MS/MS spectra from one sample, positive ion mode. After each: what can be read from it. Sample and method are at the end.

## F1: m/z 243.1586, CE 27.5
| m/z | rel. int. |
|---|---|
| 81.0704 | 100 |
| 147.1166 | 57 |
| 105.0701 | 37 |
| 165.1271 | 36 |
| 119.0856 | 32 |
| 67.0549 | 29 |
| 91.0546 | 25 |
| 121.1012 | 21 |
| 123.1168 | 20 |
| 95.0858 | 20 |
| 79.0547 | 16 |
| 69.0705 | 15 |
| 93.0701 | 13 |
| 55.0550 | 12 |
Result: Likely formula C13H22O4 ([M+H]+, ion C13H23O4+).
Fragment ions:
- m/z 165.1271 C11H17O+
- m/z 147.1166 C11H15+
- m/z 123.1168 C9H15+
- m/z 121.1012 C9H13+
- m/z 119.0856 C9H11+
- m/z 105.0701 C8H9+
- m/z 95.0858 C7H11+
- m/z 93.0701 C7H9+
- m/z 91.0546 C7H7+
- m/z 81.0704 C6H9+
- m/z 79.0547 C6H7+
- m/z 69.0705 C5H9+
- m/z 67.0549 C5H7+
- m/z 55.0550 C4H7+

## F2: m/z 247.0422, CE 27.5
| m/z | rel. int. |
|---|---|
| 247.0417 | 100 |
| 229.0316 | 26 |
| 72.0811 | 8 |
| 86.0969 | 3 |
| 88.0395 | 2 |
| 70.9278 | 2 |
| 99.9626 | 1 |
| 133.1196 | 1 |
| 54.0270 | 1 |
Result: Formula candidates: C5H15N2O5S2+ (score 0.21, explains 70%). Precursor loses H2O to 229.0316. By mass alone: 88.0395 C3H6NO2+.

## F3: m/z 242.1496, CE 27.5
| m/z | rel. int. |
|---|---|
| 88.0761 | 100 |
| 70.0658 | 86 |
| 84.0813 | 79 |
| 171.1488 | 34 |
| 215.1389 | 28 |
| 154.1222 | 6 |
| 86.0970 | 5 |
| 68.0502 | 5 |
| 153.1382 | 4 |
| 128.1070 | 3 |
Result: Likely formula C11H19N3O3 ([M+H]+, ion C11H20N3O3+).
Fragment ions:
- m/z 215.1389 C10H19N2O3+
- m/z 171.1488 C9H19N2O+
- m/z 154.1222 C9H16NO+
- m/z 153.1382 C9H17N2+
- m/z 88.0761 C4H10NO+
- m/z 86.0970 C5H12N+
- m/z 84.0813 C5H10N+
- m/z 70.0658 C4H8N+
- m/z 68.0502 C4H6N+

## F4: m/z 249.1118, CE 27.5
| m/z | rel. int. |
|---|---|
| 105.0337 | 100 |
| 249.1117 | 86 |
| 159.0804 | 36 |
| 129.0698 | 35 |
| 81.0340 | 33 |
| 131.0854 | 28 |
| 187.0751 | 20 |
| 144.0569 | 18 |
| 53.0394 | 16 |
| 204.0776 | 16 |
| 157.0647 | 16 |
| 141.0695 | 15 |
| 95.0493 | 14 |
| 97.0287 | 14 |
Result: Ion formula probably C14H17O4+. The call may need more than this one scan.
Fragment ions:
- m/z 249.1117 C14H17O4+ (precursor)
- m/z 204.0776 C12H12O3+•
- m/z 187.0751 C12H11O2+
- m/z 159.0804 C11H11O+
- m/z 157.0647 C11H9O+
- m/z 144.0569 C10H8O+•
- m/z 141.0695 C11H9+
- m/z 131.0854 C10H11+
- m/z 129.0698 C10H9+
- m/z 105.0337 C7H5O+
- m/z 97.0287 C5H5O2+
- m/z 95.0493 C6H7O+
- m/z 81.0340 C5H5O+
- m/z 53.0394 C4H5+

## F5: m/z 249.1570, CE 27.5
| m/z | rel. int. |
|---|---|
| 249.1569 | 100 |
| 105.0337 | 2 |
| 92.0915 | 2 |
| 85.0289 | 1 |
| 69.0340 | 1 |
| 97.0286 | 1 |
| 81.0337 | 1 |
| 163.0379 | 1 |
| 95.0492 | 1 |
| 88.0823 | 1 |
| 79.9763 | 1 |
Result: By mass alone: 97.0286 C5H5O2+, 95.0492 C6H7O+, 85.0289 C4H5O2+, 81.0337 C5H5O+, 69.0340 C4H5O+.

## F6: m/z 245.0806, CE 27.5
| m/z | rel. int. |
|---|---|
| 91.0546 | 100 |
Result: Likely formula C14H12O4 ([M+H]+, ion C14H13O4+). Likely class: Benzene and substituted derivatives.
Fragment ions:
- m/z 91.0546 C7H7+
Structure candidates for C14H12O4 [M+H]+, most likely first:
- 0.10 2-hydroxy-4-phenylmethoxybenzoic acid, O=C(O)c1ccc(OCc2ccccc2)cc1O
- 0.90 something else

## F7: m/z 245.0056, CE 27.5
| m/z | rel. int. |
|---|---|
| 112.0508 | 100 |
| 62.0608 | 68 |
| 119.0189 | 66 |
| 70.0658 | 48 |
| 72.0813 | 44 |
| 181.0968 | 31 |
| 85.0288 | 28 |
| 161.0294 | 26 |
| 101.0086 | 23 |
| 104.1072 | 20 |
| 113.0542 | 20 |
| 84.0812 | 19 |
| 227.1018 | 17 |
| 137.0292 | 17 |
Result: By mass alone: 112.0508 C4H6N3O+, 85.0288 C4H5O2+.

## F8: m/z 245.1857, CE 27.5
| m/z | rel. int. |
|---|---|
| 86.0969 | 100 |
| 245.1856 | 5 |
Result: Likely formula C12H24N2O3 ([M+H]+, ion C12H25N2O3+). Likely class: Carboxylic acids and derivatives.
Fragment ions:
- m/z 245.1856 C12H25N2O3+ (precursor)
- m/z 86.0969 C5H12N+
Structure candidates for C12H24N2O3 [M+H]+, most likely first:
- 0.30 Leucylleucine, CC(C)CC(N)C(=O)NC(CC(C)C)C(=O)O
- 0.05 2-[[(2S,3S)-2-amino-3-methylpentanoyl]amino]hexanoic acid, CCCCC(NC(=O)C(N)C(C)CC)C(=O)O
- 0.05 H-Ile-Leu-OH, CCC(C)C(N)C(=O)NC(CC(C)C)C(=O)O
- 0.60 something else

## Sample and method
Species named by the depositors: Prunus persica
MS platform: Q Exactive
Data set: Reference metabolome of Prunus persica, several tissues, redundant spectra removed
